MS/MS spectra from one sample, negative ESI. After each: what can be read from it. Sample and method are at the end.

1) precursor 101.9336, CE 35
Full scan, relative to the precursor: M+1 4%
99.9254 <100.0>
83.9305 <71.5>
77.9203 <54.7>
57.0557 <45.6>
Likely inorganic or metal-containing ion. RT = 610 s

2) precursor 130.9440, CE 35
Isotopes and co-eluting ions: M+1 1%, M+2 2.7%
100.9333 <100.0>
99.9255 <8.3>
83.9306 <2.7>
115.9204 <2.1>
Likely inorganic or metal-containing ion. RT = 611 s

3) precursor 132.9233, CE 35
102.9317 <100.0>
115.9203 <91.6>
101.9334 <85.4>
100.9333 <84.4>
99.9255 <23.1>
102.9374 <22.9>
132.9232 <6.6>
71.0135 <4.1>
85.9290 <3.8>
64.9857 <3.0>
Likely inorganic or metal-containing ion. RT = 611 s

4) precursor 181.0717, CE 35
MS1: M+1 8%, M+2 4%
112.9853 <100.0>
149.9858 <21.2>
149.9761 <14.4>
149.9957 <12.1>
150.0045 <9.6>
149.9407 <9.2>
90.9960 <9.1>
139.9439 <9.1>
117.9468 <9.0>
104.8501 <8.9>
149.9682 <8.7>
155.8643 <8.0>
Best ion formula, uncertain: C6H13O6-. A better scan would help confirm this. Much of the strong signal is not assigned to this ion. RT = 612 s

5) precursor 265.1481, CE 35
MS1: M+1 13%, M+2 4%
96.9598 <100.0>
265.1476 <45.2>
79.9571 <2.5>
[M-H]- of C12H26O4S; probably Dodecyl sulfate, CCCCCCCCCCCCOS(=O)(=O)O or a near isomer. Likely class: Organic sulfuric acids and derivatives. RT = 612 s.
Ranked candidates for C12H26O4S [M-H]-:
  71% Dodecyl sulfate, CCCCCCCCCCCCOS(=O)(=O)O
  29% something else

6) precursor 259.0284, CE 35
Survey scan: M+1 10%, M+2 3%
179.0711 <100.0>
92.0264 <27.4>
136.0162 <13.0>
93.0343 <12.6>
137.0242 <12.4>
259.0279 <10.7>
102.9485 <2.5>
Mass differences fit SO3 to 179.0711. Likely propyl 4-hydroxybenzoate sulfate, CCCOC(=O)c1ccc(OS(=O)(=O)O)cc1 (C10H12O6S, [M-H]-). Likely class: Benzene and substituted derivatives. RT = 612 s.
Ranked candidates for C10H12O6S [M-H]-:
  76% propyl 4-hydroxybenzoate sulfate, CCCOC(=O)c1ccc(OS(=O)(=O)O)cc1
  24% something else

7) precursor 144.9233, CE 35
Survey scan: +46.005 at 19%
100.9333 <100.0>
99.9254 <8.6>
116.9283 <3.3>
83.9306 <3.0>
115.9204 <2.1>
Likely inorganic or metal-containing ion. RT = 613 s

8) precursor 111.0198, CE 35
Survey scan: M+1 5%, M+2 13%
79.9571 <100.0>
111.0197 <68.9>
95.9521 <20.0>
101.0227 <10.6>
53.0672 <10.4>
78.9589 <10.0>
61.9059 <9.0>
Likely inorganic or metal-containing ion. RT = 615 s

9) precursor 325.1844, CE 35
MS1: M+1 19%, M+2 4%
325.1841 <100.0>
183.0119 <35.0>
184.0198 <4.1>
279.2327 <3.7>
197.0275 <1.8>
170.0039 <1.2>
Tentatively 4-dodecan-6-ylbenzenesulfonic acid, CCCCCCC(CCCCC)c1ccc(S(=O)(=O)O)cc1 or a related isomer (C18H30O3S, [M-H]-). Likely class: Benzene and substituted derivatives. RT = 615 s.
Ranked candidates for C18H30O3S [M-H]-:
  30% 4-dodecan-3-ylbenzenesulfonic acid, CCCCCCCCCC(CC)c1ccc(S(=O)(=O)O)cc1
  9% 4-dodecan-2-ylbenzenesulfonic acid, CCCCCCCCCCC(C)c1ccc(S(=O)(=O)O)cc1
  3% 4-dodecan-6-ylbenzenesulfonic acid, CCCCCCC(CCCCC)c1ccc(S(=O)(=O)O)cc1
  3% 4-(4,6,8-trimethylnonan-3-yl)benzenesulfonic acid, CCC(c1ccc(S(=O)(=O)O)cc1)C(C)CC(C)CC(C)C
  55% something else

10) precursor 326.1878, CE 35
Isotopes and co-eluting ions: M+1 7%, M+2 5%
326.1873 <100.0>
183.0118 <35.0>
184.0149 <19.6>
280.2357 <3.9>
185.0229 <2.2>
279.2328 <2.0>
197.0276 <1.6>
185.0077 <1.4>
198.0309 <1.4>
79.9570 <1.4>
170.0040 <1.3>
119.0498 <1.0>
Ion C18H29O3S-, likely [M-H]- of C18H30O3S; structure open. Likely class: Benzene and substituted derivatives. What was isolated is the M+1 isotope of that ion. RT = 616 s

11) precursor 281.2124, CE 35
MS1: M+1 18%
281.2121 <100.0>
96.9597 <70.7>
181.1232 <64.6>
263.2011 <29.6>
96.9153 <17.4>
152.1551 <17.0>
Mass differences fit H2O to 263.2011. The ion is C17H29O3-. RT = 617 s

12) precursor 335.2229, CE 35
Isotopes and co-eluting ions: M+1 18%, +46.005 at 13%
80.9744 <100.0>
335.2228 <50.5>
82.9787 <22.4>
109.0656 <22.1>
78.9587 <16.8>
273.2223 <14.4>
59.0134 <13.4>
Best ion formula, uncertain: C20H31O4-. RT = 618 s

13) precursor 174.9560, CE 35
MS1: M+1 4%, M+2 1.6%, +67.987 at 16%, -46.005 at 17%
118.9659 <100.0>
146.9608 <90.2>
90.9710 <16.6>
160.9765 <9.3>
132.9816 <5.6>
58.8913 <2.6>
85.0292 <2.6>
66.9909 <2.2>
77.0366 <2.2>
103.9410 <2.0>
Probably not a sample metabolite as such: calcium adduct ion, CaC3H3O6-. RT = 620 s

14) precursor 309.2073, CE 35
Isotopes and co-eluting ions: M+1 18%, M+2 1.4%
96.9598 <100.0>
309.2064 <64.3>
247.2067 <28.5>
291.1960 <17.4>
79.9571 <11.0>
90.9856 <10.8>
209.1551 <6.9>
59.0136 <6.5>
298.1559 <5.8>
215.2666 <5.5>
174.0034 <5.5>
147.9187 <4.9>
Mass differences fit H2O to 291.1960. Ion C18H29O4-, likely [M-H]- of C18H30O4; structure open. RT = 620 s

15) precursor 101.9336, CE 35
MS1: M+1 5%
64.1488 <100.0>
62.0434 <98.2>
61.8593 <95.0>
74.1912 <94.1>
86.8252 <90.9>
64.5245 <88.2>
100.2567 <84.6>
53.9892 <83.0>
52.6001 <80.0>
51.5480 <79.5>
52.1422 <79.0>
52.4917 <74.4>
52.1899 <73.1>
Likely inorganic or metal-containing ion. A better scan would help confirm this. RT = 620 s

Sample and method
Species: Homo sapiens
Instrument: Thermo Fusion Tribrid Orbitrap
This injection: material: colon biopsy; clinical group: non-IBD control; treatment: none (non-IBD control); factor: Control; sample source: Biopsy
Title: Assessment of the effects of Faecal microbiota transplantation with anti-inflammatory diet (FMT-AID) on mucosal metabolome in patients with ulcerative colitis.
